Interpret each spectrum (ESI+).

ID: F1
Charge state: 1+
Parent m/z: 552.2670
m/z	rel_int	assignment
72.0806	34	C4H10N+
74.0599	24	C3H8NO+
84.0806	20	C5H10N+
86.0599	13	C4H8NO+
86.0963	100	C5H12N+
98.0599	11	C5H8NO+
110.0711	16	C5H8N3+
120.0808	15	C8H10N+
137.0234	10	C7H5O3+
169.1338	14	C9H17N2O+
173.0566	9	C6H9N2O4+
187.1443	12	C9H19N2O2+
210.0878	13	C9H12N3O3+
225.1246	10
228.0984	35	C9H14N3O4+
238.0831	23	C10H12N3O4+
246.1087	12	C9H16N3O5+
256.0937	63	C10H14N3O5+
274.1048	58	C12H18O7+•
279.1718	24
341.1833	18
369.1788	21
Ion formula probably C25H38N5O9+. Retention 260 s.
Chance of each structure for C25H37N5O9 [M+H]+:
  CCC(C)C(NC(=O)C(NC(=O)C(CC(=O)O)NC(=O)CN)C(C)O)C(=O)NC(Cc1ccccc1)C(=O)O (in silico), p=0.11
  none of these, p=0.89

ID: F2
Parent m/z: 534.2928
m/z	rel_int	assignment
86.0964	4	C5H12N+
87.0440	14	C4H7O2+
89.0596	100
116.0706	3
131.0703	4
133.0859	59
147.1015	2
175.0966	3
177.1123	11
213.1236	32	C10H17N2O3+
221.1386	3
326.2075	2
327.2016	2
371.2276	3
517.3212	3
Tentatively CC(NC(=O)C(NC(=O)C(N)C(C)O)C(C)C)C(=O)N1CCCC1C(=O)NC(Cc1ccccc1)C(=O)O or a related isomer (C26H39N5O7, [M+H]+). A better scan would help confirm this. Retention 261 s.
Chance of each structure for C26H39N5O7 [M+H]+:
  CC(NC(=O)C(NC(=O)C(N)C(C)O)C(C)C)C(=O)N1CCCC1C(=O)NC(Cc1ccccc1)C(=O)O, p=0.59
  none of these, p=0.41

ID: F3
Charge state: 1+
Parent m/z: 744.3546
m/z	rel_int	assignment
84.0818	29	C5H10N+
86.0612	15
86.0976	30
89.1086	9
129.1035	9
201.1264	11	C12H15N3+•
213.1260	12
316.1196	12	C18H14N5O+
407.2322	11
408.2356	13
409.2387	10
427.2218	11
427.3103	11
437.2075	25	C25H29N2O5+
445.3206	10
488.2544	9
502.1823	10	C24H28N3O9+
504.2876	21
505.2919	36
506.2743	100
524.2720	9
649.3190	30
Likely formula C33H51N7O11 ([M+Na]+, ion C33H51N7NaO11+). Another ion of the same compound would help confirm this. Retention 261 s.

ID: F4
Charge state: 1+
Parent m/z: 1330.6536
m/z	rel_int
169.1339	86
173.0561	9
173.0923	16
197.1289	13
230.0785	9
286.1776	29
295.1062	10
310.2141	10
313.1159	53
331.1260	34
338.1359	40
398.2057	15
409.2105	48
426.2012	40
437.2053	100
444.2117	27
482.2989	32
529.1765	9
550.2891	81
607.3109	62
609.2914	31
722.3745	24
Small ions: 173.0923 C7H13N2O3+, 173.0561 C6H9N2O4+, 169.1339 C9H17N2O+. Retention 261 s.

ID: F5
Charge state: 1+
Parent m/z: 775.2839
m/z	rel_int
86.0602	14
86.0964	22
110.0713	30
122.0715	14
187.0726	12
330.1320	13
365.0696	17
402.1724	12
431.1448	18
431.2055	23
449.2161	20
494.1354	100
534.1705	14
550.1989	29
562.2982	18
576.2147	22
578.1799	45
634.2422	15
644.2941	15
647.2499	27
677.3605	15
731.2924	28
Precursor loses CO2 to 731.2924. Small ions: 122.0715 C6H8N3+, 110.0713 C5H8N3+, 86.0964 C5H12N+, 86.0602 C4H8NO+. Often a marker: 110.0713 (histidine immonium), 86.0964 (leucine or isoleucine immonium); isomers are possible. Retention 262 s.

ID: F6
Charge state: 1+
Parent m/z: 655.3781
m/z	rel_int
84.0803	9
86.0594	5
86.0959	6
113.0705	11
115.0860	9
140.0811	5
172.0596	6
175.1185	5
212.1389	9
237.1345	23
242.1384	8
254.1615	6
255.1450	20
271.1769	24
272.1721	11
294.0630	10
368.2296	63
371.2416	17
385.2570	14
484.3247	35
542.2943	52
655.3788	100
Small ions: 115.0860 C5H11N2O+, 113.0705 C5H9N2O+, 86.0959 C5H12N+, 86.0594 C4H8NO+, 84.0803 C5H10N+. Retention 262 s.

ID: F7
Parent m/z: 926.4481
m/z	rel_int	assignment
127.0864	7	C6H11N2O+
129.1022	7	C6H13N2O+
155.0818	20	C7H11N2O2+
171.0780	7
195.1138	9	C10H15N2O2+
213.1238	18	C10H17N2O3+
256.1295	9
284.1257	100	C13H14N7O+
353.2213	7
369.2150	21
397.2109	66
415.0972	6
468.2826	8
496.2782	27
529.1740	8	C16H29N6O14+
534.2551	9
581.3720	16
593.2988	8
594.2887	6
607.2898	6
625.3225	23
730.3668	45
Ion formula probably C40H64N9O16+. Retention 262 s.

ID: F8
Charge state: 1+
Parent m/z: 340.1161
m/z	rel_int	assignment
70.0650	21	C4H8N+
72.0806	7	C4H10N+
84.0807	29	C5H10N+
86.0961	9	C5H12N+
87.0439	13	C4H7O2+
89.0599	6	C4H9O2+
98.0600	15	C5H8NO+
98.0965	8	C6H12N+
99.0439	8	C5H7O2+
101.0591	5	C5H9O2+
116.0707	16	C5H10NO2+
138.9352	4
140.1436	83	C9H18N+
197.1651	22
203.0568	4
225.1616	12
227.1396	21
236.0600	7
242.1408	8
280.0908	11
298.0973	5
340.1172	100	C14H23KNO6+ precursor
Likely formula C14H23NO6 ([M+K]+, ion C14H23KNO6+). Another ion of the same compound would help confirm this. Retention 263 s.

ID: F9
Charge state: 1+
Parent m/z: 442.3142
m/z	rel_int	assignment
70.0652	8	C4H8N+
80.0495	3
82.0652	3
86.0965	100	C5H12N+
97.0761	31	C5H9N2+
98.0839	3
99.0918	31	C5H11N2+
115.0867	3
122.0714	7	C6H8N3+
128.1071	9	C7H14NO+
139.0980	82	C6H11N4+
141.1137	5	C6H13N4+
156.1134	6	C7H14N3O+
157.1087	12	C6H13N4O+
167.0930	4
195.1495	4	C11H19N2O+
212.1763	6	C11H22N3O+
269.1867	2
270.1932	7	C12H24N5O2+
367.2711	6	C19H35N4O3+
409.2932	11
442.3141	41	C20H40N7O4+ precursor
Ion formula probably C20H40N7O4+. Retention 264 s.

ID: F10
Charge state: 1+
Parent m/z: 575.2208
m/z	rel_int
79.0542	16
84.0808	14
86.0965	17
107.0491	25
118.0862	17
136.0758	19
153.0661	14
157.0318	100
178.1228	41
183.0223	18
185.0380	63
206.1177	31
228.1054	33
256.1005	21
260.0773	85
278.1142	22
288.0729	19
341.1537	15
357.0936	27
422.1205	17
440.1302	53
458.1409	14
Small ions: 153.0661 C7H9N2O2+, 136.0758 C8H10NO+, 118.0862 C5H12NO2+, 107.0491 C7H7O+, 86.0965 C5H12N+, 84.0808 C5H10N+, 79.0542 C6H7+. Often a marker: 136.0758 (tyrosine immonium), 86.0965 (leucine or isoleucine immonium); isomers are possible. Retention 264 s.

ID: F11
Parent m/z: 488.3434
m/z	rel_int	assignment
72.0806	23
84.0806	25
87.0438	10	C4H7O2+
89.0594	100	C4H9O2+
89.1071	8
103.0751	3
131.0701	3
133.0858	65
147.1015	4	C7H15O3+
177.1123	15	C8H17O4+
191.1278	2
220.0972	7	C12H14NO3+
221.1385	3
235.1545	3
239.1495	2
353.2194	3
443.2868	3
488.3451	4	C22H50NO10+ precursor
Ion formula probably C22H50NO10+. Retention 265 s.

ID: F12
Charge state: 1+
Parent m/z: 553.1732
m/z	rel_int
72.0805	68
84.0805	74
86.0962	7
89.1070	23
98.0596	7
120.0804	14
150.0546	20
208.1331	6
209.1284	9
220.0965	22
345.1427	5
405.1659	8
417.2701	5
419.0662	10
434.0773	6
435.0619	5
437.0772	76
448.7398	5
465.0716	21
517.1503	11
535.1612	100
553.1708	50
Ranked ion formulas (unconfirmed): C30H25N4O7+ (score 0.23, explains 92%). Precursor loses H2O to 535.1612, 2 H2O to 517.1503. Small ions: 120.0804 C8H10N+, 89.1070 C4H13N2+, 86.0962 C5H12N+, 84.0805 C5H10N+, 72.0805 C4H10N+. Often a marker: 84.0805 (lysine or pipecolate immonium); isomers are possible. Retention 265 s.

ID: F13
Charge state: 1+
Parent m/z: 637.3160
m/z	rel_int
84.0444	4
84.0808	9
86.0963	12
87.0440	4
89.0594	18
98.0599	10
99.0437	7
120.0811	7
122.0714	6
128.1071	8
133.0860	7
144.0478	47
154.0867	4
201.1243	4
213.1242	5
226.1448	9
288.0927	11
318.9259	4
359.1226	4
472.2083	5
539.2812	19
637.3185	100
Small ions: 154.0867 C8H12NO2+, 128.1071 C7H14NO+, 122.0714 C6H8N3+, 120.0811 C8H10N+, 98.0599 C5H8NO+, 89.0594 C4H9O2+, 87.0440 C4H7O2+, 86.0963 C5H12N+, 84.0808 C5H10N+, 84.0444 C4H6NO+. Often a marker: 89.0594 (polyethylene glycol unit), 86.0963 (leucine or isoleucine immonium), 84.0808 (lysine or pipecolate immonium); isomers are possible. Retention 265 s.

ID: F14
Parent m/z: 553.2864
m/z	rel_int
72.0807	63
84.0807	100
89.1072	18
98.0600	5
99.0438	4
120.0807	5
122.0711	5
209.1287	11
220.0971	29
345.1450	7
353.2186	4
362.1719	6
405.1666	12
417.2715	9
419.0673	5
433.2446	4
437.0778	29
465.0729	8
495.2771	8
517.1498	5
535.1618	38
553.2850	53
Small ions: 122.0711 C6H8N3+, 98.0600 C5H8NO+, 89.1072 C4H13N2+, 84.0807 C5H10N+, 72.0807 C4H10N+. Often a marker: 84.0807 (lysine or pipecolate immonium); isomers are possible. Retention 267 s.

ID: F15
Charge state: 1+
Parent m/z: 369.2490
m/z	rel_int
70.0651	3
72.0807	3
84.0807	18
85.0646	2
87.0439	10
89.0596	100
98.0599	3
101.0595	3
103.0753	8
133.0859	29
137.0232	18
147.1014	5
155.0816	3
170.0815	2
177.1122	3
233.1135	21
Small ions: 103.0753 C5H11O2+, 89.0596 C4H9O2+, 87.0439 C4H7O2+, 84.0807 C5H10N+. Often a marker: 89.0596 (polyethylene glycol unit), 84.0807 (lysine or pipecolate immonium); isomers are possible. Retention 268 s.

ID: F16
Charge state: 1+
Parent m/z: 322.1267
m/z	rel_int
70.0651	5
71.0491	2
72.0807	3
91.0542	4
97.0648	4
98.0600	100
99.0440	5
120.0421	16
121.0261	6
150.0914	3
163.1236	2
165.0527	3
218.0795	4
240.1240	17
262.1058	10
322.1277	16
Ranked ion formulas (unconfirmed): C14H21NNaO6+ (score 0.10, explains 94%). Small ions: 98.0600 C5H8NO+. Retention 269 s.

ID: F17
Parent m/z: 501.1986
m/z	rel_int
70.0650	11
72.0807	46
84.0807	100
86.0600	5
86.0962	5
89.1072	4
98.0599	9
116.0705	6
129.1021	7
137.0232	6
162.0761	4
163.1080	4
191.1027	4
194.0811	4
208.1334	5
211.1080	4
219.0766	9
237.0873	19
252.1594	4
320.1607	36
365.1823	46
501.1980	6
Ranked ion formulas (unconfirmed): C24H29N4O8+ (score 0.16, explains 100%). Small ions: 129.1021 C6H13N2O+, 116.0705 C5H10NO2+, 98.0599 C5H8NO+, 86.0962 C5H12N+, 84.0807 C5H10N+, 72.0807 C4H10N+, 70.0650 C4H8N+. Often a marker: 84.0807 (lysine or pipecolate immonium); isomers are possible. Retention 269 s.

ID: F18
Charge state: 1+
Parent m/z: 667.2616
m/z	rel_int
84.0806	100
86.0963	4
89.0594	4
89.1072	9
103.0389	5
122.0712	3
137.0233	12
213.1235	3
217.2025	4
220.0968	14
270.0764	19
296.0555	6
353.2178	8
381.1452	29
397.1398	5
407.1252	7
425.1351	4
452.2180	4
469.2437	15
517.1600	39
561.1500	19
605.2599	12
Ranked ion formulas (unconfirmed): C33H39N4O11+ (score 0.19, explains 94%). Small ions: 103.0389 C4H7O3+, 89.1072 C4H13N2+, 84.0806 C5H10N+. Often a marker: 84.0806 (lysine or pipecolate immonium); isomers are possible. Retention 269 s.

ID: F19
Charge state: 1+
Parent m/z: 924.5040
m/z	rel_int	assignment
98.0596	5	C5H8NO+
102.0545	8	C4H8NO2+
122.0707	4
129.1018	7	C6H13N2O+
130.0860	6	C6H12NO2+
147.1124	16	C6H15N2O2+
185.0913	6	C8H13N2O3+
197.1281	26	C10H17N2O2+
213.0867	9	C9H13N2O4+
225.1228	13	C11H17N2O3+
226.1178	4
244.1295	4	C10H18N3O4+
262.1394	20	C10H20N3O5+
326.1728	5	C16H20N7O+
341.1823	4
354.1663	34
359.1926	100
439.2574	16	C22H31N8O2+
458.2607	11
467.2505	23
566.3260	4
924.5056	94	C42H70N9O14+ precursor
Ion formula probably C42H70N9O14+. Another ion of the same compound would help confirm this. Retention 269 s.

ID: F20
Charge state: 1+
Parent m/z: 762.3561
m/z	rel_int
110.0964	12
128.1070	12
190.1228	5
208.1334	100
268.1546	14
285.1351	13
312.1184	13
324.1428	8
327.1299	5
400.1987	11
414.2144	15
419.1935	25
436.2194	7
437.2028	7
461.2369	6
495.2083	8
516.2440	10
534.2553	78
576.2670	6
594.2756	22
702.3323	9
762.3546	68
Small ions: 128.1070 C7H14NO+, 110.0964 C7H12N+. Retention 270 s.

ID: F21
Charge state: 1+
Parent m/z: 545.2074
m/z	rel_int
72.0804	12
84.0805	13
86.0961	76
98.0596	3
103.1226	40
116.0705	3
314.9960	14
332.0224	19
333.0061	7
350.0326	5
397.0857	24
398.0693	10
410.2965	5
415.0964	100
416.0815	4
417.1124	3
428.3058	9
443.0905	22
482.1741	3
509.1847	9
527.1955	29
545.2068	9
Ranked ion formulas (unconfirmed): C20H34N4NaO12+ (score 0.30, explains 93%); C26H33N4O7S+ (score 0.25, explains 93%). Precursor loses H2O to 527.1955. Small ions: 103.1226 C5H15N2+, 86.0961 C5H12N+, 84.0805 C5H10N+, 72.0804 C4H10N+. Often a marker: 86.0961 (leucine or isoleucine immonium); isomers are possible. Retention 271 s.

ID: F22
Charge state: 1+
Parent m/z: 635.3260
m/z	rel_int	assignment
84.0808	4
86.0965	100	C5H12N+
171.0765	4
173.1287	11	C8H17N2O2+
181.0610	6	C8H9N2O3+
193.0820	5	C6H13N2O5+
199.0716	21	C8H11N2O4+
201.1237	11	C9H17N2O3+
217.0825	4
264.1346	9	C13H18N3O3+
265.1376	7
266.1502	8	C13H20N3O3+
284.1610	9	C13H22N3O4+
294.1457	5	C14H20N3O4+
302.1718	15	C13H24N3O5+
306.1660	4	C12H24N3O6+
312.1561	34	C14H22N3O5+
330.1663	47	C14H24N3O6+
339.1302	9
357.1400	4
390.1851	5
443.2500	17
Ion formula probably C26H47N6O12+. Retention 271 s.

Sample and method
Organism or sample type: Burkholderia
Instrument: Orbitrap ID-X
Preparation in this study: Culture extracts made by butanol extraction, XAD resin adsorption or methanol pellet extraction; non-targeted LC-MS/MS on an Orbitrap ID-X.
Extract: XAD resin
Method: Orbitrap ID-X LC-MS/MS
Title: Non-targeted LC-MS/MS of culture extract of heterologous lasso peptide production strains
